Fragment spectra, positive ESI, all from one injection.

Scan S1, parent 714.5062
(95.086 51) (C7H11+); (109.104 60); (116.056 62); (123.113 60); (151.150 49); (164.011 72) (C4H7NO4P+); (169.085 51) (C9H13O3+); (177.162 62) (C13H21+)
(215.068 49); (239.235 149) (C16H31O+); (265.258 72); (308.285 51); (325.880 50); (339.289 95) (C21H39O3+); (342.052 49); (361.978 75)
(433.280 58); (448.338 51); (482.587 54); (532.013 59); (551.514 100); (552.507 54); (560.379 55); (573.497 102) (C34H70O4P+ (loss of C5H3NO4))
(575.505 65) (C37H67O4+ (loss of C2H6NO4P)); (577.517 999) (C37H69O4+ (loss of C2H4NO4P)); (578.517 104); (605.527 51)
ID: Ion C39H73NO8P+, likely [M+NH4]+ of C39H69O8P; structure open. A better scan would help confirm this. (p = 0.70). Observed at 8.0 min.

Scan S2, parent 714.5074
(81.068 68); (93.069 58) (C7H9+); (95.082 66); (121.099 74); (127.149 58); (135.005 64); (135.115 87); (164.003 63)
(164.034 58) (C8H6NO3+); (169.098 58); (187.044 73); (187.221 58); (247.249 78); (262.172 64); (265.260 97); (268.956 65)
(275.202 68); (313.277 74); (324.904 62); (326.293 65); (575.502 79); (576.265 64); (577.520 999); (578.527 130) (C33H73NO4P+ (loss of C4HNaO4))
(633.431 62); (671.494 60) (C36H73NaO7P+ (loss of HNCO)); (712.463 64); (714.502 157) (C37H74NNaO8P+ precursor)
ID: Tentatively the lipid PE 32:0 (C37H74NO8P, [M+Na]+). Another ion of the same compound would help confirm this. (p = 0.68). Observed at 8.0 min.

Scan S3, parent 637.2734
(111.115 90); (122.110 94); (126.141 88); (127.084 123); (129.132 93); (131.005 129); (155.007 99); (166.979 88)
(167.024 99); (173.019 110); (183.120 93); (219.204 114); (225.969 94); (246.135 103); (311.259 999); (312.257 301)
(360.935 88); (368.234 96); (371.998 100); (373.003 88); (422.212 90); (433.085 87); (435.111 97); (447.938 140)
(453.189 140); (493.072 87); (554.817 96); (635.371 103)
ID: Small ions: 111.115 C8H15+. Observed at 5.9 min.

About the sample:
Source given for the study: Homo sapiens
Instrument: maXis
Preparation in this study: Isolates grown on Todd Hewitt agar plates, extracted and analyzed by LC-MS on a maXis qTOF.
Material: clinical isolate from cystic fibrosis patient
Medium: Todd Hewitt agar
Project: CF Strains Todd Hewitt Agar
Accession: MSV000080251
